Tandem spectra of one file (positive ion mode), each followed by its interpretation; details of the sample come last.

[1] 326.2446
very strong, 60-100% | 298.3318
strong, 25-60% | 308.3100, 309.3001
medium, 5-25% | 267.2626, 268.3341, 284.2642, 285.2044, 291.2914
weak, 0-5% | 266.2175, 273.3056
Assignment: The ion is C20H33NNaO+. Another ion of the same compound would help confirm this. Some main peaks are unassigned, so the spectrum may be mixed. Retention 1226 s.

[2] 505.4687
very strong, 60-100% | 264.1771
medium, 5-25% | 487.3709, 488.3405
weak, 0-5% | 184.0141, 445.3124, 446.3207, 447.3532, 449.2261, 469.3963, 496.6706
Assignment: Ion formula probably C30H62N2NaO2+. Another ion of the same compound would help confirm this. Retention 1230 s.

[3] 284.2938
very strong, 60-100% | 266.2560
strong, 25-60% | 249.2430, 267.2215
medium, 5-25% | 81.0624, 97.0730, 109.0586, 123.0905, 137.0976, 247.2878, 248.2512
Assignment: Ion formula probably C18H38NO+. Some main peaks are unassigned, so the spectrum may be mixed. Retention 1232 s.

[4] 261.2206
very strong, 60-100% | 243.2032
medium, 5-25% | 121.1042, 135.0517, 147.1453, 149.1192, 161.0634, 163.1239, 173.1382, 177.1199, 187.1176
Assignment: The ion is C18H29O+. A better scan would help confirm this. Some main peaks are unassigned, so the spectrum may be mixed. Retention 1234 s.

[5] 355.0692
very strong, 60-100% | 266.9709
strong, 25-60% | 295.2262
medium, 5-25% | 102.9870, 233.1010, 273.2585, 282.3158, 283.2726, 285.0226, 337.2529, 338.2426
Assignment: Likely siloxane background ion. A better scan would help confirm this. Confidence 0.93. Retention 1239 s.

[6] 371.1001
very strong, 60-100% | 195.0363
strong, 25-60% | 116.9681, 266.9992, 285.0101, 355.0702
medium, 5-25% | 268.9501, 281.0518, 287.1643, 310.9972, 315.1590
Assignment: Likely siloxane background ion. Confidence 0.95. Retention 1242 s.

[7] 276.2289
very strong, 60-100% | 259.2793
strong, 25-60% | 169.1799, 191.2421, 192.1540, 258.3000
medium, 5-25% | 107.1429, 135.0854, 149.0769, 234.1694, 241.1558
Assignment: The ion is C16H31NNaO+. Another ion of the same compound would help confirm this. Retention 1245 s.

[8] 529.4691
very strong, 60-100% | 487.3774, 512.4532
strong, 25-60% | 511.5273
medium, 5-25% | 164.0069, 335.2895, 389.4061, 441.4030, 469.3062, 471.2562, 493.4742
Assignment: The ion is C32H62N2NaO2+. Another ion of the same compound would help confirm this. Some main peaks are unassigned, so the spectrum may be mixed. Retention 1249 s.

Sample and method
Species: Homo sapiens
Mass spectrometer: LTQ Orbitrap Velos
Method: lipidomics, positive mode
Time: 12 hours
Material: Calu-3 2B4 cells
Treatment: mock infection
Study: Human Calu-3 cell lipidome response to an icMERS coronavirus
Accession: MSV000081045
